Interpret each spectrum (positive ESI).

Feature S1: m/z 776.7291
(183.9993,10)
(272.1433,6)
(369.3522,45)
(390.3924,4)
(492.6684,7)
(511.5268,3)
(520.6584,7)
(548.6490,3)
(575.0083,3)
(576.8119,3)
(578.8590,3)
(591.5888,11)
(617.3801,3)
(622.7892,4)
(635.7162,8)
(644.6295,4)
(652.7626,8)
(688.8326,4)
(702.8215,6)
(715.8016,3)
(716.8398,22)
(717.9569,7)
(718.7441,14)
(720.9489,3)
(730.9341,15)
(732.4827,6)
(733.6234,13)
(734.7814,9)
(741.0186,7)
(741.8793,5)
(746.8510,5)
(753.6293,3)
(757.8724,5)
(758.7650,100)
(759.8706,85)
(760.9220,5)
Tentative composition C53H94NO2+. Observed at 74.5 min.

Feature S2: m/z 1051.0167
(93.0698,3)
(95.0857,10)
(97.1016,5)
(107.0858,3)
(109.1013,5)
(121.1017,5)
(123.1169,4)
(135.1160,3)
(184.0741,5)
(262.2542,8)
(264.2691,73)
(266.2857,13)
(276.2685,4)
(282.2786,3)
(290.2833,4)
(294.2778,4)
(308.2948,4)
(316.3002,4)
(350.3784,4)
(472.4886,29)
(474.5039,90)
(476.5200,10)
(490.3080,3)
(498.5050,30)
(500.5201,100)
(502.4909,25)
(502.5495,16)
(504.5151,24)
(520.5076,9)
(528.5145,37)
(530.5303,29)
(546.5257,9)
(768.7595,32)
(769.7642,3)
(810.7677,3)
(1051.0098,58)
Fragments with one fitting formula: 121.1017 C9H13+, 95.0857 C7H11+. Observed at 75.9 min.

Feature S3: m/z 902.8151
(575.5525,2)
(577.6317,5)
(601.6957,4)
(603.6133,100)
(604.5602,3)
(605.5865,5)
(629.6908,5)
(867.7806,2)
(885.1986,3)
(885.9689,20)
Tentative composition C57H108NO6+. Observed at 76.8 min.

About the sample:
Source: Homo sapiens
Mass spectrometer: LTQ Orbitrap Velos
This injection: treatment: icMERS-CoV infection; material: primary human airway epithelial cells; method: lipidomics, positive mode, LC-MS/MS, LTQ Orbitrap Velos; time: 48 h; extract: MPLEx chloroform/methanol, lipid phase
Data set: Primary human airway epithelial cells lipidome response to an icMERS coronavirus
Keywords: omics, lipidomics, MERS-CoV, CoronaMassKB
